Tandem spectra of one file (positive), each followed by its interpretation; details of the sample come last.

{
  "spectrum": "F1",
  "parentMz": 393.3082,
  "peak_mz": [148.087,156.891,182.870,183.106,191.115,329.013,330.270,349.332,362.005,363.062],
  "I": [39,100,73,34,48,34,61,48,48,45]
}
Best ion formula, uncertain: C21H42N2NaO3+. This ion alone may not settle the call. Some main peaks are unassigned, so the spectrum may be mixed. RT 8.0 min. Collision energy 15.

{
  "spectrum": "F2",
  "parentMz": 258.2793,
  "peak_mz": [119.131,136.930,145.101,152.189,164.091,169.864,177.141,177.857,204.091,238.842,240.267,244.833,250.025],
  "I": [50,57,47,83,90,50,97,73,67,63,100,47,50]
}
Best ion formula, uncertain: C16H36NO+. This scan alone may not settle the call. Some main peaks are unassigned, so the spectrum may be mixed. RT 8.1 min. Collision energy 15.

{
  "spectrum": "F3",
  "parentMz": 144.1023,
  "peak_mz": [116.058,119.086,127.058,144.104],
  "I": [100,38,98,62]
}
Best ion formula, uncertain: C7H14NO2+. This scan alone may not settle the call. Some main peaks are unassigned, so the spectrum may be mixed. The spectrum may be mixed. RT 8.2 min. Collision energy 15.

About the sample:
MS platform: Waters SYNAPT G2-S
